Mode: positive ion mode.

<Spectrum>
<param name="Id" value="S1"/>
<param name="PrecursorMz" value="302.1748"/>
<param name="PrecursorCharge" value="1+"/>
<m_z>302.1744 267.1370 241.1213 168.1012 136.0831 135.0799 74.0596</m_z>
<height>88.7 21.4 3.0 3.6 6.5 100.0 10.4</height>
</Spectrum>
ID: Tentatively 4-[2-[4-(3-amino-2-hydroxypropoxy)phenyl]propan-2-yl]phenol, CC(C)(c1ccc(O)cc1)c1ccc(OCC(O)CN)cc1 (C18H23NO3, [M+H]+). Confidence 0.60. RT 5.0 min.
Possible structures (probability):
4-[2-[4-(3-amino-2-hydroxypropoxy)phenyl]propan-2-yl]phenol, CC(C)(c1ccc(O)cc1)c1ccc(OCC(O)CN)cc1 as [M+H]+: 60%
4-[2-[4-(oxiran-2-ylmethoxy)phenyl]propan-2-yl]phenol, CC(C)(c1ccc(O)cc1)c1ccc(OCC2CO2)cc1 as [M+NH4]+: 3%
none of these: 37%
Annotated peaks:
m/z 302.1744 precursor
m/z 267.1370 C18H19O2+ (loss of H2O + NH3)
m/z 135.0799 C9H11O+
m/z 74.0596 C3H8NO+

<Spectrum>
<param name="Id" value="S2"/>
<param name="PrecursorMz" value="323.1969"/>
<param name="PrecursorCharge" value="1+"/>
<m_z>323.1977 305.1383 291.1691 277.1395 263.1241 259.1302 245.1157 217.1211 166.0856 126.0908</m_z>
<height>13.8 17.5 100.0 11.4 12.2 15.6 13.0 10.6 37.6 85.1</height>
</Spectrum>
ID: The ion is C17H27N2O4+. This scan alone may not settle the call. Confidence 0.94. RT 5.1 min.
Annotated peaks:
m/z 323.1977 precursor
m/z 291.1691 C16H23N2O3+ (loss of CH4O)
m/z 245.1157 C15H17O3+ (loss of C2H10N2O)
m/z 217.1211 C14H17O2+
m/z 166.0856 C9H12NO2+
m/z 126.0908 C7H12NO+

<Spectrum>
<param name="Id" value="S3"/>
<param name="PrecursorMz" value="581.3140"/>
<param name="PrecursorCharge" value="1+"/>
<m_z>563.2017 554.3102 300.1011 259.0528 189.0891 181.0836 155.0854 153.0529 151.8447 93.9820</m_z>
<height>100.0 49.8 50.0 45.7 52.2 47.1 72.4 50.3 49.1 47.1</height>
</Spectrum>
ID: The ion is C25H50NaO13+. This ion alone may not settle the call. RT 5.1 min.

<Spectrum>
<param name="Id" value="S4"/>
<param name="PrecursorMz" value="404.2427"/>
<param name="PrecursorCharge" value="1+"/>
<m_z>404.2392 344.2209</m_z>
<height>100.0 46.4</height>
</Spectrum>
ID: Best ion formula, uncertain: C23H34NO5+. Confidence 0.68. RT 5.2 min.
Annotated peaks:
m/z 404.2392 precursor
m/z 344.2209 C21H30NO3+ (loss of C2H4O2)

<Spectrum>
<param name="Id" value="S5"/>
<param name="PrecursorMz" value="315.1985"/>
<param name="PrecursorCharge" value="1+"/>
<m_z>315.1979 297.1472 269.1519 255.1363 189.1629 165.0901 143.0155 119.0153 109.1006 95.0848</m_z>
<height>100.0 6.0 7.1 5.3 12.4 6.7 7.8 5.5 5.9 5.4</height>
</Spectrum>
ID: Fragments with one fitting formula: 109.1006 C8H13+, 95.0848 C7H11+. No formula scored well. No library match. RT 5.2 min.

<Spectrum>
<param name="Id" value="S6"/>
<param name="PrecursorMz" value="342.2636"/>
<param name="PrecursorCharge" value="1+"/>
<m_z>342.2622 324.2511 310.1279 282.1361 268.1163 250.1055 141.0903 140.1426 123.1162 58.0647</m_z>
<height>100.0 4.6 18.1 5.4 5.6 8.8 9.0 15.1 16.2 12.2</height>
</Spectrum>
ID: Best ion formula, uncertain: C19H36NO4+. RT 5.2 min.

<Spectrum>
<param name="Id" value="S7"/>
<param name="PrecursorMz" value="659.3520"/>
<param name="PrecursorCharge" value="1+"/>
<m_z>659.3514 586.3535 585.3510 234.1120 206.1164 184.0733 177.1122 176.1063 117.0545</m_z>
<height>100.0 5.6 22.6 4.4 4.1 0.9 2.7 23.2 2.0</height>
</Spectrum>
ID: Losses from the precursor: C2H2O3 to 585.3510. Fragments with one fitting formula: 117.0545 C5H9O3+. No formula scored well. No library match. RT 5.3 min.

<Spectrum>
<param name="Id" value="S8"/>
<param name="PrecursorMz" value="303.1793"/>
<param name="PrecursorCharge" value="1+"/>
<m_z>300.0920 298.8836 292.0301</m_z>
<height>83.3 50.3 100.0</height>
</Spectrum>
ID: Best ion formula, uncertain: C15H27O6+. This scan alone may not settle the call. RT 5.3 min.

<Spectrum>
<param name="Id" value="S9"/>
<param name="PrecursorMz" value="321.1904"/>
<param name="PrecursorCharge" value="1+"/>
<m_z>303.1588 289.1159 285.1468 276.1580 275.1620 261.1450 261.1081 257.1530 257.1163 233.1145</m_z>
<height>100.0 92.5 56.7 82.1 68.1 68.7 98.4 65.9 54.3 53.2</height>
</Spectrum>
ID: The ion is C15H29O7+. This ion alone may not settle the call. RT 5.3 min.

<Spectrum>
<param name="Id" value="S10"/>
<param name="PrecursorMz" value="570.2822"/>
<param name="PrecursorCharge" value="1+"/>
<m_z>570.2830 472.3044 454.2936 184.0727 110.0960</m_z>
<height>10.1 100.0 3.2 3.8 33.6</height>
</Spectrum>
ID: Losses from the precursor: H3PO4 to 472.3044. Fragments with one fitting formula: 110.0960 C7H12N+. Formula candidates: C30H45KNO7+ (90% of fragment height). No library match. RT 5.3 min.

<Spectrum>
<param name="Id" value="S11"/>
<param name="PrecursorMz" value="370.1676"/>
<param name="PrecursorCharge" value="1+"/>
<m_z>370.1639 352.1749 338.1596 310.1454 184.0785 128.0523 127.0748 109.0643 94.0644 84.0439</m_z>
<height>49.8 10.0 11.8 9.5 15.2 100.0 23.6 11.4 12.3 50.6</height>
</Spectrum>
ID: C18H28NO5S+; most likely C18H27NO5S as [M+H]+. No structure assigned. Confidence 0.81. RT 5.3 min.
Annotated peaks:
m/z 370.1639 precursor
m/z 310.1454 C16H24NO3S+ (loss of C2H4O2)
m/z 184.0785 C9H14NOS+
m/z 128.0523 C6H10NS+
m/z 127.0748 C7H11O2+
m/z 109.0643 C7H9O+
m/z 94.0644 C6H8N+
m/z 84.0439 C4H6NO+

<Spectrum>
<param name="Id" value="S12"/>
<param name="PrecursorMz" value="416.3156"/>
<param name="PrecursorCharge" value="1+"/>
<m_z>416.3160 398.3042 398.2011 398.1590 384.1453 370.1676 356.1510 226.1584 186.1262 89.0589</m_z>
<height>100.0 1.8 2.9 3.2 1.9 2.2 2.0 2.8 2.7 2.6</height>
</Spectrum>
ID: Best ion formula, uncertain: C26H42NO3+. RT 5.4 min.

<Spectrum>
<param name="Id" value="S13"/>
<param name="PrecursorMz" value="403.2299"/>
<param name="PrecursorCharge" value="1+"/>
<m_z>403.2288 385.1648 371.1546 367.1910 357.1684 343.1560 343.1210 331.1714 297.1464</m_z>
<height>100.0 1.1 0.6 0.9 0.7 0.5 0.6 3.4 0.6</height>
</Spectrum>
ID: Best ion formula, uncertain: C18H36NaO8+. This scan alone may not settle the call. RT 5.4 min.

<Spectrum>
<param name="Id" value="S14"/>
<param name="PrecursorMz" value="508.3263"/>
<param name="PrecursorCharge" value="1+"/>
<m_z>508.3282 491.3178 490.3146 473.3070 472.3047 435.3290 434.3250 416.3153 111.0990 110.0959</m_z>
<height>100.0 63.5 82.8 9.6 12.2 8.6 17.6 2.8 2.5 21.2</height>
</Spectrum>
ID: Losses from the precursor: H2O to 490.3146, C2H2O3 to 434.3250. Fragments with one fitting formula: 110.0959 C7H12N+. No formula scored well. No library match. RT 5.4 min.

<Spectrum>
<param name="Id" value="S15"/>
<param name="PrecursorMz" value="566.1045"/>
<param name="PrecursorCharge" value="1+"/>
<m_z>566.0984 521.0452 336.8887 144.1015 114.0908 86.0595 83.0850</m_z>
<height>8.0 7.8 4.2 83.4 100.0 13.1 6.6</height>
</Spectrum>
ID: Fragments with one fitting formula: 144.1015 C7H14NO2+, 114.0908 C6H12NO+, 86.0595 C4H8NO+, 83.0850 C6H11+. No formula scored well. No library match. RT 5.5 min.

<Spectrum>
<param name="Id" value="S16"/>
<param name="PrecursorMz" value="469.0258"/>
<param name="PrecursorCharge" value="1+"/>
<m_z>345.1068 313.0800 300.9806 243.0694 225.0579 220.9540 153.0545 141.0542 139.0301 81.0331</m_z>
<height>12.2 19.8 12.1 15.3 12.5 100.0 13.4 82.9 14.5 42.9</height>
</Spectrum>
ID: Fragments with one fitting formula: 153.0545 C8H9O3+, 141.0542 C7H9O3+, 81.0331 C5H5O+. No formula scored well. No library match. RT 5.5 min.

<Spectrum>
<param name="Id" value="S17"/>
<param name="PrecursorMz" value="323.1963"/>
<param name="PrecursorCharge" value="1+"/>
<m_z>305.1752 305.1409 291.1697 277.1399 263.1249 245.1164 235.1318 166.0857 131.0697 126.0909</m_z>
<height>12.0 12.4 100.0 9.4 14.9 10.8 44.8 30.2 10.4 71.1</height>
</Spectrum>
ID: Best ion formula, uncertain: C17H27N2O4+. Confidence 0.59. RT 5.6 min.
Annotated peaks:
m/z 291.1697 C16H23N2O3+ (loss of CH4O)
m/z 245.1164 C15H17O3+ (loss of C2H10N2O)
m/z 235.1318 C14H19O3+ (loss of C3H8N2O)
m/z 166.0857 C9H12NO2+
m/z 131.0697 C6H11O3+
m/z 126.0909 C7H12NO+

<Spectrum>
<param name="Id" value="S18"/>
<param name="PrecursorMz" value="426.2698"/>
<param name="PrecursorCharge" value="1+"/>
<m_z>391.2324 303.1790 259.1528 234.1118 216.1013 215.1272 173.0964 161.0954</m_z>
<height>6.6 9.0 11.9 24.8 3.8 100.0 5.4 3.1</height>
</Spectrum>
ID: Best ion formula, uncertain: C19H40NO9+. Confidence 0.83. RT 5.6 min.
Annotated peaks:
m/z 234.1118 C13H16NO3+
m/z 215.1272 C11H19O4+

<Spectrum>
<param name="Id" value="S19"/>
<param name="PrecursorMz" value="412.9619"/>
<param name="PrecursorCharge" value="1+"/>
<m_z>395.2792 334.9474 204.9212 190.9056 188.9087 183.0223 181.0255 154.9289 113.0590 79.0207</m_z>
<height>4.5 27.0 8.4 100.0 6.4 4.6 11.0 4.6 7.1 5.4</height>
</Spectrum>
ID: Likely inorganic or metal-containing ion. Confidence 0.80. RT 5.7 min.

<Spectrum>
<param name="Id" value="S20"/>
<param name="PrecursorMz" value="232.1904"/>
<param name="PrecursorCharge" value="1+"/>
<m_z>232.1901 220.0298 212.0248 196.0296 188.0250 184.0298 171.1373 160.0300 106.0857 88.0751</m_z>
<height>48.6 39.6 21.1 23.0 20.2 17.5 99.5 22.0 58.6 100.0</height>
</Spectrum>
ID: C12H26NO3+; most likely C12H25NO3 as [M+H]+. No structure assigned. This scan alone may not settle the call. Confidence 0.88. RT 5.7 min.
Possible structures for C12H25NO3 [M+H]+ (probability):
N,N-bis(2-hydroxyethyl)octanamide, CCCCCCCC(=O)N(CCO)CCO: 35%
none of these: 65%
Annotated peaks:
m/z 232.1901 precursor
m/z 171.1373 C10H19O2+ (loss of C2H7NO)
m/z 106.0857 C4H12NO2+
m/z 88.0751 C4H10NO+

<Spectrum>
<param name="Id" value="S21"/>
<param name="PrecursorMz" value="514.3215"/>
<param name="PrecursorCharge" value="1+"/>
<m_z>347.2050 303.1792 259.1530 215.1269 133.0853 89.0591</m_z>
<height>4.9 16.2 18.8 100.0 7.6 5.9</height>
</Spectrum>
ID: C23H48NO11+; most likely C23H44O11 as [M+NH4]+. No structure assigned. Confidence 0.88. RT 5.8 min.
Possible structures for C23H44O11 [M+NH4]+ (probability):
O=C(O)CCCCCCCC(=O)OCCOCCOCCOCCOCCOCCOCCO (in silico): 15%
O=C(CCCCCCCC(=O)OCCOCCOCCOCCO)OCCOCCOCCO (in silico): 7%
none of these: 78%
Annotated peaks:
m/z 259.1530 C13H23O5+
m/z 215.1269 C11H19O4+
m/z 133.0853 C6H13O3+
m/z 89.0591 C4H9O2+

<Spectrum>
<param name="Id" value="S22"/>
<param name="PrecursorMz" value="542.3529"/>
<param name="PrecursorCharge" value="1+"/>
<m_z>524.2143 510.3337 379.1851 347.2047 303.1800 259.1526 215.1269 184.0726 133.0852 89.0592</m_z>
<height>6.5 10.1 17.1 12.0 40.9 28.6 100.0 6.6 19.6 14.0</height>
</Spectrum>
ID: C25H52NO11+; most likely C25H48O11 as [M+NH4]+. No structure assigned. Confidence 0.87. RT 5.9 min.
Annotated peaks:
m/z 259.1526 C13H23O5+
m/z 215.1269 C11H19O4+
m/z 133.0852 C6H13O3+
m/z 89.0592 C4H9O2+

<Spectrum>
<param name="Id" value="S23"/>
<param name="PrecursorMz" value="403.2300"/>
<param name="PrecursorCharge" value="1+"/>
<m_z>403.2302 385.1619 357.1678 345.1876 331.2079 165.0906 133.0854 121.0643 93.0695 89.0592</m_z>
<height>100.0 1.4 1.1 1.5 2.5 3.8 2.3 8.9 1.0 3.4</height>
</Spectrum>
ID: C18H36NaO8+; most likely C18H36O8 as [M+Na]+. No structure assigned. Likely class: Carboxylic acids and derivatives. This scan alone may not settle the call. Confidence 0.89. RT 6.0 min.
Possible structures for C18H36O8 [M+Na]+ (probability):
CCC(C)COCCOCCOCCOCCOCCOCCC(=O)O: 24%
CCCCCOCCOCCOCCOCCOCCOCCC(=O)O: 19%
CC(O)COC(C)COC(C)COC(C)COC(C)COCCC(=O)O: 5%
none of these: 52%
Annotated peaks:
m/z 403.2302 precursor
m/z 345.1876 C15H30NaO7+ (loss of C3H6O)
m/z 331.2079 C15H32NaO6+ (loss of C3H4O2)
m/z 165.0906 C10H13O2+
m/z 133.0854 C6H13O3+
m/z 121.0643 C8H9O+
m/z 93.0695 C7H9+
m/z 89.0592 C4H9O2+

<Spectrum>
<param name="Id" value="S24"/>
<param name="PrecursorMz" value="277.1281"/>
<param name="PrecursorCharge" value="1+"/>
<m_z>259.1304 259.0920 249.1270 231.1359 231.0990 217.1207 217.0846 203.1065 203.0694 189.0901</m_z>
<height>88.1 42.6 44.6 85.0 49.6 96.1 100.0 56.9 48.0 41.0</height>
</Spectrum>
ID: Best ion formula, uncertain: C12H21O7+. This scan alone may not settle the call. RT 6.1 min.

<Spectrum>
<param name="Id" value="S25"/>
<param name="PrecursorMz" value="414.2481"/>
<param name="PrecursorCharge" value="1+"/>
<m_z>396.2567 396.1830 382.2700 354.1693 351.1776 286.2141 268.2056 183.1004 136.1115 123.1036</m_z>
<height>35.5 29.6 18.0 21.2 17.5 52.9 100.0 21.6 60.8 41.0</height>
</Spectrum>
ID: Best ion formula, uncertain: C21H36NO7+. This scan alone may not settle the call. RT 6.2 min.

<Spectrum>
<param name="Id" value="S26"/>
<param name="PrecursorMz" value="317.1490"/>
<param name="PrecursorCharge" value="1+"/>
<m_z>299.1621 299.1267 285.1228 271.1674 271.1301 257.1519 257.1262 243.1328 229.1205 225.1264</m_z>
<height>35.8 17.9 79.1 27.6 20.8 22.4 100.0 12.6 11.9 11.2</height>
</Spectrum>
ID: Best ion formula, uncertain: C17H21N2O4+. RT 6.2 min.

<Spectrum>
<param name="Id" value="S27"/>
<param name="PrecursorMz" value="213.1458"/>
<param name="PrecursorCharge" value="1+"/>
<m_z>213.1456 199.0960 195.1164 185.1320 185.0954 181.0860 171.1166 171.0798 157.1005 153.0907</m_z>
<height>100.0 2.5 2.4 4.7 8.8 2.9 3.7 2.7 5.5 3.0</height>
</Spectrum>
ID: Fragments with one fitting formula: 153.0907 C9H13O2+. No formula scored well. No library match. RT 6.3 min.

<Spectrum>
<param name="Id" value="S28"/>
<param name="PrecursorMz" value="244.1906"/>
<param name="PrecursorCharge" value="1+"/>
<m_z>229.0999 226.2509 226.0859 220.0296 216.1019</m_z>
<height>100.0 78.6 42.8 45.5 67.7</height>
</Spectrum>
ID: Best ion formula, uncertain: C13H26NO3+. This scan alone may not settle the call. RT 6.4 min.

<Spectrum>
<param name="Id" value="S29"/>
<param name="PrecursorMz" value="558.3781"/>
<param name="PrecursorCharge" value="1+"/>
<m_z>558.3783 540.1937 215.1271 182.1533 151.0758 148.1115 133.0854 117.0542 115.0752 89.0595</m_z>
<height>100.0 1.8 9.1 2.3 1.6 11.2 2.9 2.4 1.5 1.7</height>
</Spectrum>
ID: Fragments with one fitting formula: 148.1115 C10H14N+, 133.0854 C6H13O3+, 117.0542 C5H9O3+, 115.0752 C6H11O2+, 89.0595 C4H9O2+. No formula scored well. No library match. RT 6.5 min.

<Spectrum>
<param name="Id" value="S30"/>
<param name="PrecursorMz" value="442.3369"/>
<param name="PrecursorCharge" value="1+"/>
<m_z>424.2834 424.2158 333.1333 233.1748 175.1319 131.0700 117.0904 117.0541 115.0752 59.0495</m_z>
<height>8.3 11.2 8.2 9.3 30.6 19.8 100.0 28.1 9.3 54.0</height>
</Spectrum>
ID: Likely PPG (7), CC(O)COC(C)COC(C)COC(C)COC(C)COC(C)COC(C)CO (C21H44O8, [M+NH4]+). Confidence 0.85. RT 6.5 min.
Possible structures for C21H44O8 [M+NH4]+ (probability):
PPG (7), CC(O)COC(C)COC(C)COC(C)COC(C)COC(C)COC(C)CO: 85%
none of these: 15%
Annotated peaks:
m/z 175.1319 C9H19O3+
m/z 131.0700 C6H11O3+
m/z 117.0904 C6H13O2+
m/z 117.0541 C5H9O3+
m/z 115.0752 C6H11O2+
m/z 59.0495 C3H7O+

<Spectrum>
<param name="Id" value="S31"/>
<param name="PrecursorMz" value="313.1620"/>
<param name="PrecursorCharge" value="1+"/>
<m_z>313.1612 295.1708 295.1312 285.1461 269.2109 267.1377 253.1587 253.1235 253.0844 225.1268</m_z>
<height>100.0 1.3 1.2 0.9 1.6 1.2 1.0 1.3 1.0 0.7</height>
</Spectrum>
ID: Best ion formula, uncertain: C14H26NaO6+. This scan alone may not settle the call. RT 6.5 min.

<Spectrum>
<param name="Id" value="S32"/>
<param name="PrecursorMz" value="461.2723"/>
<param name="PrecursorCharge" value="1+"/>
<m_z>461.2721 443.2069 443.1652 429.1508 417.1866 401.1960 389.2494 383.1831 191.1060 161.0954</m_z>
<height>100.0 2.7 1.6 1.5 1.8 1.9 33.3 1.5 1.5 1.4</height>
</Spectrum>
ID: C21H42NaO9+; most likely C21H42O9 as [M+Na]+. No structure assigned. This scan alone may not settle the call. Confidence 0.92. RT 6.6 min.
Possible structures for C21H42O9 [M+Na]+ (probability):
CCCCCCOCCOCCOCCOCCOCCOCCOCCC(=O)O: 42%
CC(O)COC(C)COC(C)COC(C)COC(C)COC(C)COCCC(=O)O: 6%
none of these: 52%
Annotated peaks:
m/z 461.2721 precursor
m/z 389.2494 C18H38NaO7+ (loss of C3H4O2)
m/z 191.1060 C12H15O2+
m/z 161.0954 C11H13O+

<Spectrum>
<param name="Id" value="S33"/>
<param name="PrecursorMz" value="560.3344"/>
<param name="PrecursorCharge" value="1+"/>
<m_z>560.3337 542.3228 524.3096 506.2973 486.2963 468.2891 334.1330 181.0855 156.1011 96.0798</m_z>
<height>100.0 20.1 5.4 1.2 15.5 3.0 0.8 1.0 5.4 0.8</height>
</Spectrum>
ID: Losses from the precursor: H2O to 542.3228. Formula candidates: C33H47NNaO5+ (76% of fragment height). Top candidate: [M+Na]+ of C33H47NO5. Assuming C33H47NNaO5+: peaks explained: 542.3228 C33H45NNaO4+, 486.2963 C30H41NNaO3+, 468.2891 C32H38NO2+, 181.0855 C10H13O3+, 156.1011 C8H14NO2+, 96.0798 C6H10N+. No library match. RT 6.7 min.

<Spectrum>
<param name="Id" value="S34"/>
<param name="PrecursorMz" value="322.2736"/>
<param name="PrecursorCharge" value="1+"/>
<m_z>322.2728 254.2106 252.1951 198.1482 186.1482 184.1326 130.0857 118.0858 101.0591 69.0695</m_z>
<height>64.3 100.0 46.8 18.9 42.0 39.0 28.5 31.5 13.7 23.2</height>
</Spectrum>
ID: C20H36NO2+; most likely C20H35NO2 as [M+H]+. No structure assigned. Confidence 0.87. RT 6.7 min.
Annotated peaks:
m/z 322.2728 precursor
m/z 254.2106 C15H28NO2+ (loss of C5H8)
m/z 252.1951 C15H26NO2+ (loss of C5H10)
m/z 198.1482 C11H20NO2+
m/z 186.1482 C10H20NO2+
m/z 184.1326 C10H18NO2+
m/z 130.0857 C6H12NO2+
m/z 118.0858 C5H12NO2+
m/z 101.0591 C5H9O2+
m/z 69.0695 C5H9+

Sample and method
Source given for the study: environmental samples
Acquired on: LTQ Orbitrap Elite
Method: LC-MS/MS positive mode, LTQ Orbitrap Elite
Setting: pier ocean water
Site: Imperial Beach
Latitude and longitude as deposited: 32.58 N, 117.14 W
Extract: PPL solid-phase extraction
Material: seawater or river water
Project: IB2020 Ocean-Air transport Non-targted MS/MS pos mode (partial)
